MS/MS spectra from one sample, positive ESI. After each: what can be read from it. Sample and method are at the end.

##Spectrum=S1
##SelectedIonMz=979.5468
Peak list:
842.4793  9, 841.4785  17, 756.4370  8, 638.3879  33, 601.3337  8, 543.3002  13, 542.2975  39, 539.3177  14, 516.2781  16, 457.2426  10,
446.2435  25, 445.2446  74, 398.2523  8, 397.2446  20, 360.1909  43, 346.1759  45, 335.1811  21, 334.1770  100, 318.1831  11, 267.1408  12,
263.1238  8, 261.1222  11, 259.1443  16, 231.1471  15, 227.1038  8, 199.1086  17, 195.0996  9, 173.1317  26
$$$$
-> By mass alone: 173.1317 C13H17+. No formula scored well. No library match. Retention 321 s.

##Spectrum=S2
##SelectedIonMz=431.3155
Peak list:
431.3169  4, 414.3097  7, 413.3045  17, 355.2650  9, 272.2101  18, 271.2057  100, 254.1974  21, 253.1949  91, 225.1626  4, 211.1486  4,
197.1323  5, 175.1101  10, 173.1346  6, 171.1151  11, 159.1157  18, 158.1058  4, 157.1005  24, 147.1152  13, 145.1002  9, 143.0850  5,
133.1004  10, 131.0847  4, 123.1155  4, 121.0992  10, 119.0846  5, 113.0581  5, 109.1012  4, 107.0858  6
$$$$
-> Likely formula C27H42O4 ([M+H]+, ion C27H43O4+). Likely class: Steroids and steroid derivatives. Estimated probability 0.98. Retention 312 s.
Assigned peaks: 107.0858 C8H11+; 119.0846 C9H11+; 133.1004 C10H13+; 143.0850 C11H11+; 145.1002 C11H13+; 147.1152 C11H15+; 157.1005 C12H13+; 159.1157 C12H15+; 171.1151 C13H15+; 175.1101 C12H15O+; 197.1323 C15H17+; 253.1949 C19H25+ (loss of C8H18O4); 413.3045 C27H41O3+ (loss of H2O); 431.3169 C27H43O4+ (precursor)

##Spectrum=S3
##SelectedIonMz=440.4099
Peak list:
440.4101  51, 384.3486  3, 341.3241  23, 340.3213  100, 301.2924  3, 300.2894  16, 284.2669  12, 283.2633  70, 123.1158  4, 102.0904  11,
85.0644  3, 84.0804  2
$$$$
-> Best ion formula, uncertain: C27H54NO3+. A better scan would help confirm this. Retention 311 s.

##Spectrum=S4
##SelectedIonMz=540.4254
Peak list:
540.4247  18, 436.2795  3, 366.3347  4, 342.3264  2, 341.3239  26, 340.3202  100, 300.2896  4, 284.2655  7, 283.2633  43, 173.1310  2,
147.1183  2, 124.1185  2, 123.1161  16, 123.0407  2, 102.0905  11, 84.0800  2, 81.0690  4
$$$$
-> Likely formula C31H57NO6 ([M+H]+, ion C31H58NO6+). Estimated probability 0.80. Retention 318 s.
Assigned peaks: 81.0690 C6H9+; 102.0905 C5H12NO+; 123.1161 C9H15+; 340.3202 C21H42NO2+; 366.3347 C23H44NO2+ (loss of C8H14O4); 540.4247 C31H58NO6+ (precursor)
Ranked candidates for C31H57NO6 [M+H]+: 0.23 CCCCCCCCCCCCCCCC(=O)OCCN1C(C)(C)CC(OC(=O)CCC(=O)O)CC1(C)C (in silico); 0.77 other

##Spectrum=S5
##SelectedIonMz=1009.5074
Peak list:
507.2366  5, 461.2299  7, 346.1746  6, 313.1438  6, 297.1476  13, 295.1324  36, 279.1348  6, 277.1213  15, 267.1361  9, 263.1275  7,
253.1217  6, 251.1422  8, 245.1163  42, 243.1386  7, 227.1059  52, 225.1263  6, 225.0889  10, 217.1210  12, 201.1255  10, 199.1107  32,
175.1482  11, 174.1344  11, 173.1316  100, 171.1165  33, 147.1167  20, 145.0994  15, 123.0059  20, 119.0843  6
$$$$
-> By mass alone: 173.1316 C13H17+, 171.1165 C13H15+, 147.1167 C11H15+. No formula scored well. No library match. Retention 319 s.

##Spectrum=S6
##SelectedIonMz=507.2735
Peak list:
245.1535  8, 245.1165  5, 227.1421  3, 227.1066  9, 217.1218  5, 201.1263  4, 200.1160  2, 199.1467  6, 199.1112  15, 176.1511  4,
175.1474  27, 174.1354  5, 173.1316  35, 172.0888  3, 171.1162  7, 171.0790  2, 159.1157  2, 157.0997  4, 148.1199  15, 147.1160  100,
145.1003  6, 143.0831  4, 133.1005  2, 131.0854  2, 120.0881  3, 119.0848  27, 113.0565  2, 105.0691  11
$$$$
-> Best ion formula, uncertain: C31H39O6+. Estimated probability 0.63. Retention 310 s.
Assigned peaks: 105.0691 C8H9+; 119.0848 C9H11+; 145.1003 C11H13+; 147.1160 C11H15+; 171.1162 C13H15+; 173.1316 C13H17+; 175.1474 C13H19+; 199.1112 C14H15O+; 199.1467 C15H19+; 217.1218 C14H17O2+; 227.1066 C15H15O2+; 245.1165 C15H17O3+

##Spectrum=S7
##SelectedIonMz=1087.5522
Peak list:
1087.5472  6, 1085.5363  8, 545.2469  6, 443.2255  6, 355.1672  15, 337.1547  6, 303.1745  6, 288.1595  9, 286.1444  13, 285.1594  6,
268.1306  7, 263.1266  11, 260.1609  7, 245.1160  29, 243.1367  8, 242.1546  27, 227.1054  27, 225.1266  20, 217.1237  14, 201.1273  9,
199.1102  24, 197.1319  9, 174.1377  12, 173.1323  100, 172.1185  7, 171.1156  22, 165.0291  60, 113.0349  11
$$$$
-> By mass alone: 173.1323 C13H17+, 171.1156 C13H15+. No formula scored well. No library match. Retention 321 s.

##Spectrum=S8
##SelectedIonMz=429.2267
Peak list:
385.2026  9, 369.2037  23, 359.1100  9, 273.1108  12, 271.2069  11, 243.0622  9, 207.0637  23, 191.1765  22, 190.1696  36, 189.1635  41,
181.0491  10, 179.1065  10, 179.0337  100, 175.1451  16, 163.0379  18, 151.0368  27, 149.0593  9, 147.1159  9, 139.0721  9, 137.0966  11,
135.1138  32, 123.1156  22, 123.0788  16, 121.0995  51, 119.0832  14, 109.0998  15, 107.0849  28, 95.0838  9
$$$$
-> Mass differences fit C2H4O2 to 369.2037. By mass alone: 147.1159 C11H15+, 107.0849 C8H11+. No formula scored well. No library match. Retention 307 s.

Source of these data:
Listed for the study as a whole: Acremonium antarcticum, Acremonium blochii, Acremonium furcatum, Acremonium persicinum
Instrument: impact HD
Preparation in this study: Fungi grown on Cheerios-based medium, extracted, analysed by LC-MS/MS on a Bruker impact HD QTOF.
Method: LC-MS/MS, Bruker impact HD
Medium: Cheerios-based medium
Project: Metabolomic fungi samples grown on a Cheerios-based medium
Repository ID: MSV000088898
